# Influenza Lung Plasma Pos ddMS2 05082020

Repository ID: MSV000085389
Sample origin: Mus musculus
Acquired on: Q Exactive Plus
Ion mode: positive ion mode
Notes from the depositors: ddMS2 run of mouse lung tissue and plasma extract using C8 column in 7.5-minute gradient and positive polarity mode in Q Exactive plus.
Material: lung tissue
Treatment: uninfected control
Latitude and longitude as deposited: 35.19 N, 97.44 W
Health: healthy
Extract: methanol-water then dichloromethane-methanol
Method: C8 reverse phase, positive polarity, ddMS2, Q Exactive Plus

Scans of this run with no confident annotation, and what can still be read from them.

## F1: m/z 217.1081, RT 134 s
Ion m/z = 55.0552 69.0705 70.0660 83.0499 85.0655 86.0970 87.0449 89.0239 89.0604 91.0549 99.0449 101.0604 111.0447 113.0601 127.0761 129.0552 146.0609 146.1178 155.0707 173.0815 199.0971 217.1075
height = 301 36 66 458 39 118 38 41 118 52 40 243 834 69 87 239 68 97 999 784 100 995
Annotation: Neutral losses: C6H10O5 to 55.0552. Low-mass fragments fit 129.0552 C6H9O3+, 127.0761 C7H11O2+, 113.0601 C6H9O2+, 111.0447 C6H7O2+, 101.0604 C5H9O2+, 89.0604 C4H9O2+, 86.0970 C5H12N+, 83.0499 C5H7O+, 70.0660 C4H8N+, 55.0552 C4H7+.

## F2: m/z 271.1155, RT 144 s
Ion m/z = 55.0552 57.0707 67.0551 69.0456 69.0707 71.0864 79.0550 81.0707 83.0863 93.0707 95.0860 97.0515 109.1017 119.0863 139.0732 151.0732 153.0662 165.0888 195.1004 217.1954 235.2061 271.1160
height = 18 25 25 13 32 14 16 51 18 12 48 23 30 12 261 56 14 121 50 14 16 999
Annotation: Neutral losses: C5H8O4 to 139.0732. Low-mass fragments fit 109.1017 C8H13+, 97.0515 C3H5N4+, 95.0860 C7H11+, 83.0863 C6H11+, 81.0707 C6H9+, 79.0550 C6H7+, 71.0864 C5H11+, 69.0707 C5H9+, 67.0551 C5H7+, 57.0707 C4H9+, 55.0552 C4H7+.

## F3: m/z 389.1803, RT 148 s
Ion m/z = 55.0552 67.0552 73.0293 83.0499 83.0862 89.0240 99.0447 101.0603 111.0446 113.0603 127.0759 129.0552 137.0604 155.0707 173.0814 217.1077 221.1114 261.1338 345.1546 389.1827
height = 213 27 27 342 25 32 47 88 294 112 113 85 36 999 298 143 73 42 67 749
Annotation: Tentatively 1,4,7,14,17-pentaoxacyclotricosane-8,13,18,23-tetrone, O=C1CCCCC(=O)OCCOC(=O)CCCCC(=O)OCCOCCO1 (C18H28O9, [M+H]+).
Possible structures for C18H28O9 [M+H]+ (probability): 1,4,7,14,17-pentaoxacyclotricosane-8,13,18,23-tetrone, O=C1CCCCC(=O)OCCOC(=O)CCCCC(=O)OCCOCCO1 (0.62) | other (0.38)
Fragment ions: m/z 55.0552 C4H7+ | m/z 83.0499 C5H7O+ | m/z 99.0447 C5H7O2+ | m/z 101.0603 C5H9O2+ | m/z 111.0446 C6H7O2+ | m/z 113.0603 C6H9O2+ | m/z 127.0759 C7H11O2+ | m/z 129.0552 C6H9O3+ | m/z 155.0707 C8H11O3+ | m/z 173.0814 C8H13O4+ | m/z 217.1077 C10H17O5+ | m/z 261.1338 C12H21O6+ | m/z 389.1827 precursor

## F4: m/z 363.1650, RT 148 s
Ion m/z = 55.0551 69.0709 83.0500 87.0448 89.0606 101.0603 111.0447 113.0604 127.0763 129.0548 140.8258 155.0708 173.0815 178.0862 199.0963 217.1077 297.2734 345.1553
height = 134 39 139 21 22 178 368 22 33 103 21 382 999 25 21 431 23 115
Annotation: Tentatively O=C(O)CCCCC(=O)OCCOCCOC(=O)CCCCC(=O)O (C16H26O9, [M+H]+). Likely class: Carboxylic acids and derivatives.
Possible structures for C16H26O9 [M+H]+ (probability): O=C(O)CCCCC(=O)OCCOCCOC(=O)CCCCC(=O)O (0.55) | other (0.45)
Fragment ions: m/z 55.0551 C4H7+ | m/z 83.0500 C5H7O+ | m/z 101.0603 C5H9O2+ | m/z 111.0447 C6H7O2+ | m/z 129.0548 C6H9O3+ | m/z 155.0708 C8H11O3+ | m/z 173.0815 C8H13O4+ | m/z 217.1077 C10H17O5+ | m/z 345.1553 C16H25O8+ (H2O lost)

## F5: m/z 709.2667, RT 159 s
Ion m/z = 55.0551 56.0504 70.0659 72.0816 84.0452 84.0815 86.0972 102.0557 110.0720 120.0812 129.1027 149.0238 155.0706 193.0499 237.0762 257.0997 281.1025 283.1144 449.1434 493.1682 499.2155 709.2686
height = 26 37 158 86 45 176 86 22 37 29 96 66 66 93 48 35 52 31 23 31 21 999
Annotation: Formula candidates: C29H45N2O18+ (score 0.26, explains 96%). Low-mass fragments fit 120.0812 C8H10N+, 110.0720 C5H8N3+, 102.0557 C4H8NO2+, 86.0972 C5H12N+, 84.0815 C5H10N+, 84.0452 C4H6NO+, 72.0816 C4H10N+, 70.0659 C4H8N+, 56.0504 C3H6N+, 55.0551 C4H7+. Often a marker: 120.0812 (phenylalanine immonium), 110.0720 (histidine immonium), 84.0815 (lysine or pipecolate immonium); isomers are possible.

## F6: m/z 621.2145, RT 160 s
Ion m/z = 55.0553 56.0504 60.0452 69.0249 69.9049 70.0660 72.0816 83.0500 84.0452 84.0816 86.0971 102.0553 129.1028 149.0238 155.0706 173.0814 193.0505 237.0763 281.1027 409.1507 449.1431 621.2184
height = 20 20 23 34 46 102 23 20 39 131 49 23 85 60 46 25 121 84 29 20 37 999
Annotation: Formula candidates: C25H37N2O16+ (score 0.37, explains 91%). Low-mass fragments fit 129.1028 C6H13N2O+, 102.0553 C4H8NO2+, 86.0971 C5H12N+, 84.0816 C5H10N+, 84.0452 C4H6NO+, 83.0500 C5H7O+, 72.0816 C4H10N+, 70.0660 C4H8N+, 60.0452 C2H6NO+, 56.0504 C3H6N+. Often a marker: 84.0816 (lysine or pipecolate immonium), 84.0452 (glutamate or glutamine fragment), 70.0660 (proline immonium); isomers are possible.

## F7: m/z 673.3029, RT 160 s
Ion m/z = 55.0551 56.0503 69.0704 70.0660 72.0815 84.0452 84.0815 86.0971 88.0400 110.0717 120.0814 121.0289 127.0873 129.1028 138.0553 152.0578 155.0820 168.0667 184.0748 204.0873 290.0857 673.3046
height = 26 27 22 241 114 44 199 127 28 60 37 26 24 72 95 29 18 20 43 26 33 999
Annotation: Low-mass fragments fit 168.0667 C8H10NO3+, 129.1028 C6H13N2O+, 127.0873 C6H11N2O+, 120.0814 C8H10N+, 110.0717 C5H8N3+, 88.0400 C3H6NO2+, 86.0971 C5H12N+, 84.0815 C5H10N+, 84.0452 C4H6NO+, 72.0815 C4H10N+, 70.0660 C4H8N+, 69.0704 C5H9+, 56.0503 C3H6N+, 55.0551 C4H7+. Often a marker: 120.0814 (phenylalanine immonium), 110.0717 (histidine immonium), 84.0815 (lysine or pipecolate immonium); isomers are possible.

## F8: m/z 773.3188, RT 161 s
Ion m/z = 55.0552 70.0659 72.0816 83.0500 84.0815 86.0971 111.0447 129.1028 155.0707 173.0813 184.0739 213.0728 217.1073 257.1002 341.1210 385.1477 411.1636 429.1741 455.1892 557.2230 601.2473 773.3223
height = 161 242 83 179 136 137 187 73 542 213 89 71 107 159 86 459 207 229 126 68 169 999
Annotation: Low-mass fragments fit 129.1028 C6H13N2O+, 111.0447 C6H7O2+, 86.0971 C5H12N+, 84.0815 C5H10N+, 83.0500 C5H7O+, 72.0816 C4H10N+, 70.0659 C4H8N+, 55.0552 C4H7+. Often a marker: 84.0815 (lysine or pipecolate immonium), 70.0659 (proline immonium); isomers are possible.

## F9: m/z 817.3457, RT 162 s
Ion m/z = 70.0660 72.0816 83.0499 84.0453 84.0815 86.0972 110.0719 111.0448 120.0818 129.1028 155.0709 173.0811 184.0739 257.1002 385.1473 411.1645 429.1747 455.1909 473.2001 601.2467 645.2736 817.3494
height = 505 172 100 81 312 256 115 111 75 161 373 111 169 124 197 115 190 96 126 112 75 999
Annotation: Low-mass fragments fit 155.0709 C8H11O3+, 129.1028 C6H13N2O+, 120.0818 C8H10N+, 111.0448 C6H7O2+, 110.0719 C5H8N3+, 86.0972 C5H12N+, 84.0815 C5H10N+, 84.0453 C4H6NO+, 83.0499 C5H7O+, 72.0816 C4H10N+, 70.0660 C4H8N+. Often a marker: 110.0719 (histidine immonium), 84.0815 (lysine or pipecolate immonium), 84.0453 (glutamate or glutamine fragment); isomers are possible.

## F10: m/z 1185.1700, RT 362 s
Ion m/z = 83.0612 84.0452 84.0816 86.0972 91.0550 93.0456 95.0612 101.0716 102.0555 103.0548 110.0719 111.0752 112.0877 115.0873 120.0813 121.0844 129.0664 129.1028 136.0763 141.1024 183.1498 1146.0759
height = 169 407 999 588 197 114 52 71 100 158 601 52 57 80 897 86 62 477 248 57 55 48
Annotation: Low-mass fragments fit 136.0763 C8H10NO+, 129.1028 C6H13N2O+, 129.0664 C5H9N2O2+, 120.0813 C8H10N+, 115.0873 C5H11N2O+, 112.0877 C5H10N3+, 110.0719 C5H8N3+, 103.0548 C8H7+, 102.0555 C4H8NO2+, 101.0716 C4H9N2O+, 95.0612 C5H7N2+, 93.0456 C5H5N2+, 91.0550 C7H7+, 86.0972 C5H12N+, 84.0816 C5H10N+, 84.0452 C4H6NO+, 83.0612 C4H7N2+. Often a marker: 136.0763 (tyrosine immonium), 120.0813 (phenylalanine immonium), 110.0719 (histidine immonium); isomers are possible.

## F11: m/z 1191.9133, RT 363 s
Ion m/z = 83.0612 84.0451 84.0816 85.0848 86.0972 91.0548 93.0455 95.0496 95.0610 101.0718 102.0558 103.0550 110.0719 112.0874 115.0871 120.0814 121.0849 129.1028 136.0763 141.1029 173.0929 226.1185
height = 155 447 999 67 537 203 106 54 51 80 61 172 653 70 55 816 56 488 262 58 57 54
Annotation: Low-mass fragments fit 173.0929 C7H13N2O3+, 141.1029 C7H13N2O+, 136.0763 C8H10NO+, 129.1028 C6H13N2O+, 120.0814 C8H10N+, 115.0871 C5H11N2O+, 112.0874 C5H10N3+, 110.0719 C5H8N3+, 103.0550 C8H7+, 102.0558 C4H8NO2+, 101.0718 C4H9N2O+, 95.0610 C5H7N2+, 95.0496 C6H7O+, 93.0455 C5H5N2+, 91.0548 C7H7+, 86.0972 C5H12N+, 84.0816 C5H10N+, 84.0451 C4H6NO+, 83.0612 C4H7N2+. Often a marker: 136.0763 (tyrosine immonium), 120.0814 (phenylalanine immonium), 110.0719 (histidine immonium); isomers are possible.

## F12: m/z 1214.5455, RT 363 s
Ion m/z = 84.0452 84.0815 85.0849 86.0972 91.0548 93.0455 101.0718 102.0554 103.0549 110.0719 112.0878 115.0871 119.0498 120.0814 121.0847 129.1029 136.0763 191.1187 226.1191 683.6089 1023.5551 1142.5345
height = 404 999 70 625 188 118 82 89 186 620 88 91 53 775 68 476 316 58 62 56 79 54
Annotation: Low-mass fragments fit 136.0763 C8H10NO+, 129.1029 C6H13N2O+, 120.0814 C8H10N+, 115.0871 C5H11N2O+, 112.0878 C5H10N3+, 110.0719 C5H8N3+, 103.0549 C8H7+, 102.0554 C4H8NO2+, 101.0718 C4H9N2O+, 93.0455 C5H5N2+, 91.0548 C7H7+, 86.0972 C5H12N+, 84.0815 C5H10N+, 84.0452 C4H6NO+. Often a marker: 136.0763 (tyrosine immonium), 120.0814 (phenylalanine immonium), 110.0719 (histidine immonium); isomers are possible.
